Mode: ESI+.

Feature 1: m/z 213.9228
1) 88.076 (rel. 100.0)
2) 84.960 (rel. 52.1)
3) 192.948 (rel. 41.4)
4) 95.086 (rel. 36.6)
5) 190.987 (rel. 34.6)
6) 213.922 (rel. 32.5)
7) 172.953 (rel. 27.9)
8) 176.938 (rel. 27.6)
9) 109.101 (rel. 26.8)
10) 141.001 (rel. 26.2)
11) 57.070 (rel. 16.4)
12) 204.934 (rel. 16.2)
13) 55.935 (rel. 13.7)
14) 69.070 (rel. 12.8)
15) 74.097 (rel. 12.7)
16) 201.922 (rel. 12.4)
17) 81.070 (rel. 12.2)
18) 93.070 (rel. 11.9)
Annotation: Likely inorganic or metal-containing ion. A better scan would help confirm this. RT = 8.5 min

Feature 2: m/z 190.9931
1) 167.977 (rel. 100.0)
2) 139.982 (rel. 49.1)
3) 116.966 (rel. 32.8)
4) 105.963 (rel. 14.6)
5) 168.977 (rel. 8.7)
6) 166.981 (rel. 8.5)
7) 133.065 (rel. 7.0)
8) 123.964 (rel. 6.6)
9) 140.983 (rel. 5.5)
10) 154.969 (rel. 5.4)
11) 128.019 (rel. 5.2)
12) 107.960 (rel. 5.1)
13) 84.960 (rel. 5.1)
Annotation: Likely inorganic or metal-containing ion. RT = 8.6 min

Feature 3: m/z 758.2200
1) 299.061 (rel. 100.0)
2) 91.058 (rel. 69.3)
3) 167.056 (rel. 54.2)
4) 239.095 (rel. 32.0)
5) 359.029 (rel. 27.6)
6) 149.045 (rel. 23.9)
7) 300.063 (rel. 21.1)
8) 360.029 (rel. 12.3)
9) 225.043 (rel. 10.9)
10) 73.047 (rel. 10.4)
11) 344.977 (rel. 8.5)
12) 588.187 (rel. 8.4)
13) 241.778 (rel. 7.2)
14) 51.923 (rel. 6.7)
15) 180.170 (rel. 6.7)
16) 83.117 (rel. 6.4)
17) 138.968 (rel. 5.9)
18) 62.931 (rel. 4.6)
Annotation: Likely siloxane background ion. RT = 8.6 min

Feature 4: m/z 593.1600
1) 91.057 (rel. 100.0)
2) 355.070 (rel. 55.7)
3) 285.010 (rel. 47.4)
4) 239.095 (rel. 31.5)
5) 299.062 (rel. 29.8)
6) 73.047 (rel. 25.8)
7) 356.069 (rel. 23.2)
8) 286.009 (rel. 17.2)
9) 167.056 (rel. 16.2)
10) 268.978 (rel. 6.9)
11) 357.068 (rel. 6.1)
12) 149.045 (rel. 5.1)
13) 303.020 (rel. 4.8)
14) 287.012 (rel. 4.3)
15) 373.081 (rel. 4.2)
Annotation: Likely siloxane background ion. RT = 8.6 min

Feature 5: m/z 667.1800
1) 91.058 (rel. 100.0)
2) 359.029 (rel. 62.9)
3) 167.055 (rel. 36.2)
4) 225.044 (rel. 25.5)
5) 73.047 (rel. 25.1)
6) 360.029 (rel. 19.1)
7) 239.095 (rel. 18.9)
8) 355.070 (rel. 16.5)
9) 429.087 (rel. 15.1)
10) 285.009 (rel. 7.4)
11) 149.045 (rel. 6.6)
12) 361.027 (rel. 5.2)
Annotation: Likely siloxane background ion. RT = 8.6 min

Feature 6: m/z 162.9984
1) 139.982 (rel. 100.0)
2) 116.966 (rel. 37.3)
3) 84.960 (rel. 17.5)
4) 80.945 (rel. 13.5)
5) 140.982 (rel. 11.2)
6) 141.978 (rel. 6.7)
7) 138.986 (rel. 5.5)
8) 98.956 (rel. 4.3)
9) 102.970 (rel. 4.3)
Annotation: Likely inorganic or metal-containing ion. RT = 8.6 min

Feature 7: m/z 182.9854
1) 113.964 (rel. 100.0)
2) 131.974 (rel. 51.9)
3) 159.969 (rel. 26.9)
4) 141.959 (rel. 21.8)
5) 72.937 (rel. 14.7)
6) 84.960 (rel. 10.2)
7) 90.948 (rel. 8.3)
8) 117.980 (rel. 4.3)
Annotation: Likely inorganic or metal-containing ion. RT = 8.6 min

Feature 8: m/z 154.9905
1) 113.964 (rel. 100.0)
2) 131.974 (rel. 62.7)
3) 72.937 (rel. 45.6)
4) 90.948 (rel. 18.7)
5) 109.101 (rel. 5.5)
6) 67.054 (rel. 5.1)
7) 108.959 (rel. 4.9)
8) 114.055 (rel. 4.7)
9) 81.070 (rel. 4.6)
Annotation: Likely inorganic or metal-containing ion. RT = 8.6 min

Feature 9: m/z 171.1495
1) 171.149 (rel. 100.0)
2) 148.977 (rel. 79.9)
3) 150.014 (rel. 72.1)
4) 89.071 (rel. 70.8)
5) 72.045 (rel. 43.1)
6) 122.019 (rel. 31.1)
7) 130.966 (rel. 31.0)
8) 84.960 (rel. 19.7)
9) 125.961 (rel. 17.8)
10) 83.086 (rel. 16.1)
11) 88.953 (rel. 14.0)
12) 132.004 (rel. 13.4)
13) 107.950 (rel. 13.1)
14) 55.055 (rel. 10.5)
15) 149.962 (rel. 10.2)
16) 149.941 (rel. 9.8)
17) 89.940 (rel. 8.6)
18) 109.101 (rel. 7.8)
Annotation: Tentative composition C9H19N2O+. A better scan would help confirm this. Much of the strong signal is not assigned to this ion. RT = 8.6 min

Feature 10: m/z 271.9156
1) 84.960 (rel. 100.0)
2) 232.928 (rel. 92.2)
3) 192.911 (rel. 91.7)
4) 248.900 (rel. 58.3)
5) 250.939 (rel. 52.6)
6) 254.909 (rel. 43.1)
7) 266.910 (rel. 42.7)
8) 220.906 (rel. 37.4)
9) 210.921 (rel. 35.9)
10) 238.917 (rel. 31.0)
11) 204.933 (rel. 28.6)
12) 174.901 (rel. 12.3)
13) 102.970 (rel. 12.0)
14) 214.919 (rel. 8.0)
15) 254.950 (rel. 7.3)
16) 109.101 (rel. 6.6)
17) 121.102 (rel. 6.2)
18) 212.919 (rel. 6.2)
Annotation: Likely inorganic or metal-containing ion. RT = 8.6 min

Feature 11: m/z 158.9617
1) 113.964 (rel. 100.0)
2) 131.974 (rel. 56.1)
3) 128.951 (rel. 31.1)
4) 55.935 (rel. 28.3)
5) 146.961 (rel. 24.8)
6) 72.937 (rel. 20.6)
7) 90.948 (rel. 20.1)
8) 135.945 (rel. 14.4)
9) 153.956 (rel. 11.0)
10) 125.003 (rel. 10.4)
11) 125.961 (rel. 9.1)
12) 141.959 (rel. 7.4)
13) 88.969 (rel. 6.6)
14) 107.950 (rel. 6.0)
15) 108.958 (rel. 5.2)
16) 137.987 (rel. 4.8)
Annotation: Likely inorganic or metal-containing ion. RT = 8.7 min

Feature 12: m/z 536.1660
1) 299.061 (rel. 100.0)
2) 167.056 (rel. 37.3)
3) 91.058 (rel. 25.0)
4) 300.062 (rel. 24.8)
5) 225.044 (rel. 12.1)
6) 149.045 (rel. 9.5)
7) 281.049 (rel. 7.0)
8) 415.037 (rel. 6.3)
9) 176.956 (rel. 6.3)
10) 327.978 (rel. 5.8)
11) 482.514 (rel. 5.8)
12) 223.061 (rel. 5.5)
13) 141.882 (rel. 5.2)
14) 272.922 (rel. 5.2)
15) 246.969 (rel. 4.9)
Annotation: Likely siloxane background ion. RT = 8.7 min

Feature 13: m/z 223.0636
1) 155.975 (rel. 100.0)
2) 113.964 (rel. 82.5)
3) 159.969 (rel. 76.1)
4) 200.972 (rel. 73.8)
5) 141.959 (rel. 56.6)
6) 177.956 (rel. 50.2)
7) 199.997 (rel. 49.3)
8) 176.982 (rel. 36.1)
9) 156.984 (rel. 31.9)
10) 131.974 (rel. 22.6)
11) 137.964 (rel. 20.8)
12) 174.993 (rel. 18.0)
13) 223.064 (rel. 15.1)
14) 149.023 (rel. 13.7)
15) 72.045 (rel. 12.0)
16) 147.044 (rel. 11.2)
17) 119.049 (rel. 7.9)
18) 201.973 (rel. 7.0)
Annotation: No annotation. RT = 8.7 min

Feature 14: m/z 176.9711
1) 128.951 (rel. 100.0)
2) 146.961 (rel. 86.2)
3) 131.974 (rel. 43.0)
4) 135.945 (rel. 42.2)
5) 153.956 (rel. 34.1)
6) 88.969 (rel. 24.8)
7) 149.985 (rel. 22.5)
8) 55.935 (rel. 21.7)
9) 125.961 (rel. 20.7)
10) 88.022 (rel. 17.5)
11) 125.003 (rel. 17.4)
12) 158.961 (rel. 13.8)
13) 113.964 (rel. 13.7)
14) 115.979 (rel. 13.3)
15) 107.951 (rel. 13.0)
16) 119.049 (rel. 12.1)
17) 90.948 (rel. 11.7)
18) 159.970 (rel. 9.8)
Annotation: Likely inorganic or metal-containing ion. RT = 8.7 min

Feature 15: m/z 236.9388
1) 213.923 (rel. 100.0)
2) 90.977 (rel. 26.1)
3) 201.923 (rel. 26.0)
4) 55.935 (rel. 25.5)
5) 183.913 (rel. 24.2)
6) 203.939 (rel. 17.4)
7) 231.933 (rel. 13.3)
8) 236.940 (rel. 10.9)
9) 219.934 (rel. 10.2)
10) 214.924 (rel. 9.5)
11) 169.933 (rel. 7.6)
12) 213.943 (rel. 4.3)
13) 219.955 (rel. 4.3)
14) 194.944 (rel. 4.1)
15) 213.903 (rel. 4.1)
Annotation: Likely inorganic or metal-containing ion. RT = 8.7 min

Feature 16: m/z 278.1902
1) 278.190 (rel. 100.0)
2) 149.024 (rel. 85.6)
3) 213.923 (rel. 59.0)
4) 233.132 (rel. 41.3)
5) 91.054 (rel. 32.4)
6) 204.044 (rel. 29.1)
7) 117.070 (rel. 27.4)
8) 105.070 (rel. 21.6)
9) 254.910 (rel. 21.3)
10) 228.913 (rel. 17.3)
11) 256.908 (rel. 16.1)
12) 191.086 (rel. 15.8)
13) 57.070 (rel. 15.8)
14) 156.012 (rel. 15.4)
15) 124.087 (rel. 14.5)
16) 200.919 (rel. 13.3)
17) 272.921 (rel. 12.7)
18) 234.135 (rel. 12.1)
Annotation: Ion formula C20H24N+; adduct and structure open. Much of the strong signal is not assigned to this ion. RT = 8.7 min

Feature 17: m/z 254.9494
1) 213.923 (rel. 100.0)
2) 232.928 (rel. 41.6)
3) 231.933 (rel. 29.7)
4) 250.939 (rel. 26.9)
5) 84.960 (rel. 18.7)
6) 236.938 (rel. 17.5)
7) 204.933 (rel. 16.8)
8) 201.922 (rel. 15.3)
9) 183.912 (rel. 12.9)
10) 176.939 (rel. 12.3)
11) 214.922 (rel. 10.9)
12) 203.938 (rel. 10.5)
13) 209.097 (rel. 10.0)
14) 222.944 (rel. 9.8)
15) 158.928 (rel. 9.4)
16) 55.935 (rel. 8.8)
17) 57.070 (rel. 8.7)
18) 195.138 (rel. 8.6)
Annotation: Likely inorganic or metal-containing ion. RT = 8.7 min

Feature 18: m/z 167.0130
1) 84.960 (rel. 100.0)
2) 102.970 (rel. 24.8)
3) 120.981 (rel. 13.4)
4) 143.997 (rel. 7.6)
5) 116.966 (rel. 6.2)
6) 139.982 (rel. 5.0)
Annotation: Likely inorganic or metal-containing ion. RT = 8.8 min

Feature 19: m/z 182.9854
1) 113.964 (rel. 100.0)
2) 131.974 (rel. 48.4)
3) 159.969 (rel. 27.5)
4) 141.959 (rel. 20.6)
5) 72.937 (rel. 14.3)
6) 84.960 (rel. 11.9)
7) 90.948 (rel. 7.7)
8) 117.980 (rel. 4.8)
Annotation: Likely inorganic or metal-containing ion. RT = 8.8 min

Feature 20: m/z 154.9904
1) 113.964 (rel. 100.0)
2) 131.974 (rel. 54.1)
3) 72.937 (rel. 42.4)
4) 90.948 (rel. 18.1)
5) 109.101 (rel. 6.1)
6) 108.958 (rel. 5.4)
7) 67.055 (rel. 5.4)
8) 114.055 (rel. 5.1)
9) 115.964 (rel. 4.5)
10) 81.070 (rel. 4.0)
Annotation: Likely inorganic or metal-containing ion. RT = 8.8 min

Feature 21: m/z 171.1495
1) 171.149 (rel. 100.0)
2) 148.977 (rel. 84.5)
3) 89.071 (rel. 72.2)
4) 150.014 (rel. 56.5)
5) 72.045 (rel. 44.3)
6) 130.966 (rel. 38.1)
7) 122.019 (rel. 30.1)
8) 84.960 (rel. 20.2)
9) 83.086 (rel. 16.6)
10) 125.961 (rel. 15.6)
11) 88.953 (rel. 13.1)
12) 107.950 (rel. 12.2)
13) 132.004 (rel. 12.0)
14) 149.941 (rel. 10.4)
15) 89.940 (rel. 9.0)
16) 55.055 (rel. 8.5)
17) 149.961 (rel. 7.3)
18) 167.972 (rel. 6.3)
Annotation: Ion formula C9H19N2O+; adduct and structure open. A better scan would help confirm this. Much of the strong signal is not assigned to this ion. RT = 8.8 min

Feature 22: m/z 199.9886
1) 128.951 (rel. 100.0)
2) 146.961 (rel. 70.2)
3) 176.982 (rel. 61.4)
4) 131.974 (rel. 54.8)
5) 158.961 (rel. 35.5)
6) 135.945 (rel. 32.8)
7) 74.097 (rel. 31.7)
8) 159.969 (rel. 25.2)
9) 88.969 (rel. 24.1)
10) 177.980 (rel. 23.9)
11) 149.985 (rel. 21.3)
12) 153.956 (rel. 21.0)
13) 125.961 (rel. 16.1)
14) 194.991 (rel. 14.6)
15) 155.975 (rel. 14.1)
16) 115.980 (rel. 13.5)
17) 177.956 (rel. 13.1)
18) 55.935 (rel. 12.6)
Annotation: Likely inorganic or metal-containing ion. RT = 8.8 min

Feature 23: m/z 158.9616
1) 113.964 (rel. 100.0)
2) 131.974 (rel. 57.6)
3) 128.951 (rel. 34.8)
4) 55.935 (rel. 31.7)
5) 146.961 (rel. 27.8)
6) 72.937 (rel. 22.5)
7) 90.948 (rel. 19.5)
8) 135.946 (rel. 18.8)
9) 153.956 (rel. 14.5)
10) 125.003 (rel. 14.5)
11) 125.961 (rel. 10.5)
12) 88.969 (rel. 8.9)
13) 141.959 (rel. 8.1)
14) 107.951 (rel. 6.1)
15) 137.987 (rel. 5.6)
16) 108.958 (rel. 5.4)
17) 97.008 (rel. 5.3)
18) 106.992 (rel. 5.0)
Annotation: Likely inorganic or metal-containing ion. RT = 8.8 min

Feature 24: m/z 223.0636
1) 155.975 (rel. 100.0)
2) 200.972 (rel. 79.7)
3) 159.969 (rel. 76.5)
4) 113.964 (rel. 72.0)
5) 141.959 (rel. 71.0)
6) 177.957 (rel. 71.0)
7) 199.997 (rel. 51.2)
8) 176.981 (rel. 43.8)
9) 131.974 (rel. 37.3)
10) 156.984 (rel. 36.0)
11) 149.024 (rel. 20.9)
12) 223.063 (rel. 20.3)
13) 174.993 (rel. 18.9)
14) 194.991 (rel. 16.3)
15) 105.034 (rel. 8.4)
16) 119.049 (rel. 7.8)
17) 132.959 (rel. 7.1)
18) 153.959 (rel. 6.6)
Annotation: Likely inorganic or metal-containing ion. A better scan would help confirm this. RT = 8.8 min

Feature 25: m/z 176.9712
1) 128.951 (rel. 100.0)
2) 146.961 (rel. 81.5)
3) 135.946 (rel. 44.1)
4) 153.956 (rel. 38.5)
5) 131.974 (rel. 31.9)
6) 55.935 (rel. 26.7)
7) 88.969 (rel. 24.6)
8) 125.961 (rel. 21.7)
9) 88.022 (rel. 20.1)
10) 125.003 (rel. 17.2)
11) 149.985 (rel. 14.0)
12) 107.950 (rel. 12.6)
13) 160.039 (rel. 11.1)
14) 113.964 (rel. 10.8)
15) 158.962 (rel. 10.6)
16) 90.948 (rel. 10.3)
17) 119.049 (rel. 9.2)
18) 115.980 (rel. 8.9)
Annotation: Likely inorganic or metal-containing ion. RT = 8.8 min

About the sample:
Mass spectrometer: Q Exactive
Preparation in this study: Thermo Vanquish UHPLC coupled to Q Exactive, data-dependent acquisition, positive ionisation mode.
Method: Q Exactive, Vanquish, DDA, positive mode
Run type: standard
Material: standard mix
Data set: cyclic peptide 94NPD2 - positive mode
Keywords: gnps
